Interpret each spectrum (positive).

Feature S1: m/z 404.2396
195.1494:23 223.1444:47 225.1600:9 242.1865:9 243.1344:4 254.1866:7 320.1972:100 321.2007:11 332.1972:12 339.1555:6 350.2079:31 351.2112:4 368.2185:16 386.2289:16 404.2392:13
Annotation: Ion C18H34N3O7+, likely [M+H]+ of C18H33N3O7; structure open. Estimated probability 0.81. Retention 0.6 min.
Peak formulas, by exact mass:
- 404.2392 precursor
- 386.2289 C18H32N3O6+
- 368.2185 C18H30N3O5+
- 350.2079 C18H28N3O4+
- 332.1972 C18H26N3O3+
- 320.1972 C17H26N3O3+
- 254.1866 C13H24N3O2+
- 243.1344 C11H19N2O4+
- 242.1865 C12H24N3O2+
- 225.1600 C12H21N2O2+
- 223.1444 C12H19N2O2+
- 195.1494 C11H19N2O+

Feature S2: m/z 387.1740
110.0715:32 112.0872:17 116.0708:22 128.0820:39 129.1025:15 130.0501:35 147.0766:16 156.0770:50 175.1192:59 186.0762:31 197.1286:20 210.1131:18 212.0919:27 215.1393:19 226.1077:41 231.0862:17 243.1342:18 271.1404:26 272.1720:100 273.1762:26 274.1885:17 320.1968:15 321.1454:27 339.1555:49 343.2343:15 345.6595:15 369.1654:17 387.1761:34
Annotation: Ion C15H28N2NaO8+, likely [M+Na]+ of C15H28N2O8; structure open. Another ion of the same compound would help confirm this. Estimated probability 0.77. Retention 0.7 min.
Peak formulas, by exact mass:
- 387.1761 precursor
- 243.1342 C11H19N2O4+
- 231.0862 C10H15O6+
- 226.1077 C11H16NO4+
- 215.1393 C10H19N2O3+
- 212.0919 C10H14NO4+
- 210.1131 C11H16NO3+
- 197.1286 C10H17N2O2+
- 186.0762 C8H12NO4+
- 147.0766 C5H11N2O3+
- 130.0501 C5H8NO3+
- 129.1025 C6H13N2O+
- 116.0708 C5H10NO2+

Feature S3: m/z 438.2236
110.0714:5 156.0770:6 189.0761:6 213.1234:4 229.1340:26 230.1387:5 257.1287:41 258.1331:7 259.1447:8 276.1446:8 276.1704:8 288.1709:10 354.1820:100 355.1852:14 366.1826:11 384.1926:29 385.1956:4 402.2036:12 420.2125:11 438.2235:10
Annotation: Ion C21H32N3O7+, likely [M+H]+ of C21H31N3O7; structure open. Estimated probability 0.74. Retention 0.7 min.
Peak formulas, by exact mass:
- 438.2235 precursor
- 420.2125 C21H30N3O6+
- 402.2036 C21H28N3O5+
- 384.1926 C21H26N3O4+
- 366.1826 C21H24N3O3+
- 354.1820 C20H24N3O3+
- 288.1709 C16H22N3O2+
- 276.1704 C15H22N3O2+
- 276.1446 C12H22NO6+
- 259.1447 C15H19N2O2+
- 257.1287 C15H17N2O2+
- 229.1340 C14H17N2O+
- 213.1234 C10H17N2O3+
- 189.0761 C8H13O5+
- 156.0770 C6H10N3O2+
- 110.0714 C5H8N3+

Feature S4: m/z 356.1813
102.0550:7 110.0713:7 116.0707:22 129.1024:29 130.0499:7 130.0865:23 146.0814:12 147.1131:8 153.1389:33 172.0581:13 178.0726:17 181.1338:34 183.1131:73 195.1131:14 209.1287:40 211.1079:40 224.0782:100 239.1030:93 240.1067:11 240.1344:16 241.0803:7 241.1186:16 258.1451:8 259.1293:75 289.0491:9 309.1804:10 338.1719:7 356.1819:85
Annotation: Ion C16H26N3O6+, likely [M+H]+ of C16H25N3O6; structure open. Estimated probability 0.97. Retention 0.7 min.
Peak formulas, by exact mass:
- 356.1819 precursor
- 338.1719 C16H24N3O5+
- 259.1293 C11H19N2O5+
- 258.1451 C11H20N3O4+
- 241.1186 C11H17N2O4+
- 240.1344 C11H18N3O3+
- 239.1030 C11H15N2O4+
- 211.1079 C10H15N2O3+
- 209.1287 C11H17N2O2+
- 195.1131 C10H15N2O2+
- 183.1131 C9H15N2O2+
- 181.1338 C10H17N2O+
- 153.1389 C9H17N2+
- 147.1131 C6H15N2O2+
- 146.0814 C6H12NO3+
- 130.0865 C6H12NO2+
- 130.0499 C5H8NO3+
- 129.1024 C6H13N2O+
- 116.0707 C5H10NO2+
- 110.0713 C5H8N3+
- 102.0550 C4H8NO2+

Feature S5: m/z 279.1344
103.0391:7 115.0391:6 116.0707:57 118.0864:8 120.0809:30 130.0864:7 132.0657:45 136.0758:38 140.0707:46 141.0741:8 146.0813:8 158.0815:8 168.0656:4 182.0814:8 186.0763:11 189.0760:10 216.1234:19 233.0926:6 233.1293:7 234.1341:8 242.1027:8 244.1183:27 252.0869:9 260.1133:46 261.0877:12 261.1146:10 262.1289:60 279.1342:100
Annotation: Ion formula C14H19N2O4+; adduct and structure open. Likely class: Carboxylic acids and derivatives. This scan alone may not settle the call. Estimated probability 0.98. Retention 0.7 min.
Peak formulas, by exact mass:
- 279.1342 precursor
- 233.1293 C13H17N2O2+
- 233.0926 C12H13N2O3+
- 186.0763 C8H12NO4+
- 182.0814 C9H12NO3+
- 168.0656 C8H10NO3+
- 158.0815 C7H12NO3+
- 146.0813 C6H12NO3+
- 140.0707 C7H10NO2+
- 136.0758 C8H10NO+
- 132.0657 C5H10NO3+
- 130.0864 C6H12NO2+
- 120.0809 C8H10N+
- 118.0864 C5H12NO2+
- 116.0707 C5H10NO2+
- 115.0391 C5H7O3+
- 103.0391 C4H7O3+

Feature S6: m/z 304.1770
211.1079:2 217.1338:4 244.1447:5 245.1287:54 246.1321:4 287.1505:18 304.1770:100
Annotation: [M+H]+ of C15H21N5O2; a weak lead is N=C(N)NCCCC1NC(=O)C(Cc2ccccc2)NC1=O or something close to it. Likely class: Carboxylic acids and derivatives. Estimated probability 0.65. Retention 0.9 min.
Peak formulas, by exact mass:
- 304.1770 precursor
- 287.1505 C15H19N4O2+
- 245.1287 C14H17N2O2+
- 244.1447 C14H18N3O+
- 217.1338 C13H17N2O+
Chance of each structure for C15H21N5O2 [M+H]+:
- N=C(N)NCCCC1NC(=O)C(Cc2ccccc2)NC1=O 0.65
- other 0.35

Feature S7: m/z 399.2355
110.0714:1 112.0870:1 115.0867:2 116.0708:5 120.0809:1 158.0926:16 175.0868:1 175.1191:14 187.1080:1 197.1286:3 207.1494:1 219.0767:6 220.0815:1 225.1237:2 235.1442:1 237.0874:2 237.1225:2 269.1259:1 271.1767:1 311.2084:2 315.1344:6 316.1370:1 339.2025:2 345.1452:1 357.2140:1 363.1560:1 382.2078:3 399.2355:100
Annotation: [M+H]+ of C17H30N6O5; a weak lead is CC(C)CC(NC(=O)C1CCC(=O)N1)C(=O)NC(CCCN=C(N)N)C(=O)O or something close to it. Estimated probability 0.51. Retention 0.9 min.
Peak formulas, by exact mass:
- 399.2355 precursor
- 382.2078 C17H28N5O5+
- 357.2140 C16H29N4O5+
- 339.2025 C16H27N4O4+
- 311.2084 C15H27N4O3+
- 271.1767 C12H23N4O3+
- 237.1225 C10H15N5O2+•
- 237.0874 C11H13N2O4+
- 235.1442 C13H19N2O2+
- 225.1237 C11H17N2O3+
- 219.0767 C11H11N2O3+
- 207.1494 C12H19N2O+
- 197.1286 C10H17N2O2+
- 187.1080 C8H15N2O3+
- 175.1191 C6H15N4O2+
- 175.0868 C10H11N2O+
- 158.0926 C6H12N3O2+
- 120.0809 C8H10N+
- 116.0708 C5H10NO2+
- 115.0867 C5H11N2O+
- 112.0870 C5H10N3+
- 110.0714 C5H8N3+
Chance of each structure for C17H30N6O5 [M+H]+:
- CC(C)CC(NC(=O)C1CCC(=O)N1)C(=O)NC(CCCN=C(N)N)C(=O)O 0.14
- other 0.86

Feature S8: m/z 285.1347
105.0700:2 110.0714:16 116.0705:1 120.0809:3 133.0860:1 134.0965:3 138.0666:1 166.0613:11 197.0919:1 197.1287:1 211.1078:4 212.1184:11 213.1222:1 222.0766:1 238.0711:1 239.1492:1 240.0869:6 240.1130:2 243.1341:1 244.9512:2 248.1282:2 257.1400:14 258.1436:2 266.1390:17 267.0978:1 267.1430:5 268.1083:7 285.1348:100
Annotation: Best ion formula, uncertain: C15H17N4O2+. Estimated probability 0.70. Retention 0.9 min.
Peak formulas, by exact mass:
- 285.1348 precursor
- 268.1083 C15H14N3O2+
- 257.1400 C14H17N4O+
- 240.1130 C14H14N3O+
- 212.1184 C13H14N3+
- 166.0613 C7H8N3O2+
- 138.0666 C6H8N3O+
- 134.0965 C9H12N+
- 120.0809 C8H10N+
- 116.0705 C5H10NO2+
- 110.0714 C5H8N3+
- 105.0700 C8H9+
Chance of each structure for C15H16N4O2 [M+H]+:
- CYCLO(-HIS-PHE), O=C1NC(Cc2cnc[nH]2)C(=O)NC1Cc1ccccc1 0.34
- other 0.66

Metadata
Organism: Streptomyces sp. OK210
Acquired on: Q Exactive
Medium: R2A
Method: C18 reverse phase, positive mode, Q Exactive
Extract: methanol-water (1:1)
Strain: Streptomyces sp. OK210
Material: culture supernatant
Dataset: Populus trees 153 microbial isolates
